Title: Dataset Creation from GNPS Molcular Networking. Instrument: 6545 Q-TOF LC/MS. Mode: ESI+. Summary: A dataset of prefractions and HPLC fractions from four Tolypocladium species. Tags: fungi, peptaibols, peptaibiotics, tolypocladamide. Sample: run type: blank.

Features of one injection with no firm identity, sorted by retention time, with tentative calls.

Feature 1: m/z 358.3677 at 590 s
55.0535  165 [C4H7+] / 57.0705  999 [C4H9+] / 58.0742  85 / 59.0667  65 / 69.0698  121 [C5H9+] /
70.0651  211 [C4H8N+] / 70.9798  70 / 88.0766  133 [C4H10NO+] / 170.0958  175 / 301.1699  105
Call: Likely formula C22H47NO2 ([M+H]+, ion C22H48NO2+).
Ranked candidates for C22H47NO2 [M+H]+: 18% Stearyldiethanolamine, CCCCCCCCCCCCCCCCCCN(CCO)CCO; 3% CC(CCOCCNCCOCCC(C)CC(C)(C)C)CC(C)(C)C; 79% not listed

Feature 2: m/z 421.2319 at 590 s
248.0745  48 / 321.0913  19 / 321.1426  214 [C12H27NaO6P+] / 321.7953  16 / 332.1948  40 /
363.1593  22 / 421.2345  999 [C18H39NaO7P+ (precursor)]
Call: Tentatively Tri(butoxyethyl)phosphate, CCCCOCCOP(=O)(OCCOCCCC)OCCOCCCC (C18H39O7P, [M+Na]+).
Ranked candidates for C18H39O7P [M+Na]+: 56% Tri(butoxyethyl)phosphate, CCCCOCCOP(=O)(OCCOCCCC)OCCOCCCC; 4% CCCCOCCOP(OCCOCCCC)OCCOCC(O)CC (in silico); 3% CCCCOCCOP(OCCOCCCC)OCCOCCC(C)O (in silico); 37% not listed

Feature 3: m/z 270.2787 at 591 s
57.0572  172 / 58.0650  999 [C3H8N+] / 59.0682  439 / 79.0541  390 [C6H7+] / 84.0822  116 /
89.0382  275 / 141.0678  83 / 158.0695  347
Call: Ion formula probably C17H36NO+.

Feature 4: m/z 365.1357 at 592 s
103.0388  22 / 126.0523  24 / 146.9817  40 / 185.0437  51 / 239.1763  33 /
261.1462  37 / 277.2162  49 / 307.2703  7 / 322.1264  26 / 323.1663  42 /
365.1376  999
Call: Ion formula probably C20H22NaO5+. A better scan would help confirm this.

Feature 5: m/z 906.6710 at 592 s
59.0499  393 [C3H7O+] / 117.0897  40 / 175.1309  41 / 233.1738  90 [C12H25O4+] / 338.2776  67 /
349.2563  38 [C18H37O6+] / 784.8971  132 / 889.6436  150 [C45H93O16+ loss of NH3] / 906.6713  999 [C45H96NO16+ (precursor)]
Call: Ion formula probably C45H96NO16+.
Ranked candidates for C45H92O16 [M+NH4]+: 16% CC(O)COC(C)COC(C)COC(C)COC(C)COC(C)COC(C)COC(C)COC(C)COC(C)COC(C)COC(C)COC(C)COC(C)COC(C)CO; 84% not listed

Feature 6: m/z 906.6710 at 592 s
57.0324  96 [C3H5O+] / 59.0501  999 [C3H7O+] / 115.0745  158 [C6H11O2+] / 116.0777  71 / 116.9965  64 /
117.0904  509 [C6H13O2+] / 118.0946  148 / 743.3933  66
Call: Likely CC(O)COC(C)COC(C)COC(C)COC(C)COC(C)COC(C)COC(C)COC(C)COC(C)COC(C)COC(C)COC(C)COC(C)COC(C)CO (C45H92O16, [M+NH4]+). Likely class: Organooxygen compounds.
Ranked candidates for C45H92O16 [M+NH4]+: 76% CC(O)COC(C)COC(C)COC(C)COC(C)COC(C)COC(C)COC(C)COC(C)COC(C)COC(C)COC(C)COC(C)COC(C)COC(C)CO; 24% not listed

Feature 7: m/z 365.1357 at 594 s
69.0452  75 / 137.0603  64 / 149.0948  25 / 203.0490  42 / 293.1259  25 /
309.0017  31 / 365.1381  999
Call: Ion formula probably C20H22NaO5+. A better scan would help confirm this.

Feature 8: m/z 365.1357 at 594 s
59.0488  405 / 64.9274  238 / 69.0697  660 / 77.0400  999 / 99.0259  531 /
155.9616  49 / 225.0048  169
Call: Ion formula probably C20H22NaO5+. A better scan would help confirm this.

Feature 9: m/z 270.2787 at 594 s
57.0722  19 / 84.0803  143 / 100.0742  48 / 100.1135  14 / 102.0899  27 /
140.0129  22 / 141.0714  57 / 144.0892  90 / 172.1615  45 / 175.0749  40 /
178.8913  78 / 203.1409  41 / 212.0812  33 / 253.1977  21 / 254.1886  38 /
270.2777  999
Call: Ion formula probably C17H36NO+.

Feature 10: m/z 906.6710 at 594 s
57.0337  291 [C3H5O+] / 58.0382  78 / 59.0500  999 [C3H7O+] / 73.0645  56 [C4H9O+] / 115.0751  144 [C6H11O2+] /
117.0901  454 [C6H13O2+] / 157.1220  60 [C9H17O2+] / 234.1771  62 / 283.0170  71 / 436.1197  111 /
547.2016  70
Call: Likely CC(O)COC(C)COC(C)COC(C)COC(C)COC(C)COC(C)COC(C)COC(C)COC(C)COC(C)COC(C)COC(C)COC(C)COC(C)CO (C45H92O16, [M+NH4]+). Likely class: Organooxygen compounds.
Ranked candidates for C45H92O16 [M+NH4]+: 76% CC(O)COC(C)COC(C)COC(C)COC(C)COC(C)COC(C)COC(C)COC(C)COC(C)COC(C)COC(C)COC(C)COC(C)COC(C)CO; 24% not listed

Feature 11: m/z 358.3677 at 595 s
55.0545  97 [C4H7+] / 56.0591  80 / 57.0702  735 [C4H9+] / 58.0643  97 / 58.0738  132 /
70.0655  999 / 71.0861  90 [C5H11+] / 86.0604  66 / 88.0759  115 / 89.0788  76 /
102.0916  106 / 195.1186  70
Call: Composition C22H48NO2+; not identified further. A better scan would help confirm this.

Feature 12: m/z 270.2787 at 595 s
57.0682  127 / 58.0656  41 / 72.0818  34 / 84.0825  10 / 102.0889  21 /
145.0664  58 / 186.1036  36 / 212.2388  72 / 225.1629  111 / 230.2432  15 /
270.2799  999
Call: Ion formula probably C17H36NO+. A better scan would help confirm this.

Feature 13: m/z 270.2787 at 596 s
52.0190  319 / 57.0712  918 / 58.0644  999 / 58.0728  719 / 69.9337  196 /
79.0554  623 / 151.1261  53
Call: Ion formula probably C17H36NO+.

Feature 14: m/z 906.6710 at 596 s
59.0496  999 [C3H7O+] / 60.0535  44 / 101.0960  94 [C6H13O+] / 117.0917  163 [C6H13O2+] / 175.1315  78 [C9H19O3+] /
233.1740  153 [C12H25O4+] / 236.1835  116 / 690.7455  51
Call: Likely CC(O)COC(C)COC(C)COC(C)COC(C)COC(C)COC(C)COC(C)COC(C)COC(C)COC(C)COC(C)COC(C)COC(C)COC(C)CO (C45H92O16, [M+NH4]+). Likely class: Organooxygen compounds.
Ranked candidates for C45H92O16 [M+NH4]+: 75% CC(O)COC(C)COC(C)COC(C)COC(C)COC(C)COC(C)COC(C)COC(C)COC(C)COC(C)COC(C)COC(C)COC(C)COC(C)CO; 25% not listed

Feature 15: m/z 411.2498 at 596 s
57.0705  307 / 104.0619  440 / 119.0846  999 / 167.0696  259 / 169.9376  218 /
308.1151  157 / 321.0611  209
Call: Ranked ion formulas (unconfirmed): C19H40O7P+ 0.23; C26H35O4+ 0.13. Small ions: 119.0846 C9H11+, 57.0705 C4H9+.

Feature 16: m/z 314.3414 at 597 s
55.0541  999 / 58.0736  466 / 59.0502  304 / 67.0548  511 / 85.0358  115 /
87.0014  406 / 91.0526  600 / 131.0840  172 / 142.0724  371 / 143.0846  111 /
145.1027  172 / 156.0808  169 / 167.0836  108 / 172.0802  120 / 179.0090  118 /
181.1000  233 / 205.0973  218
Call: Composition C20H44NO+; not identified further. A better scan would help confirm this. Much of the strong signal is not assigned to this ion.
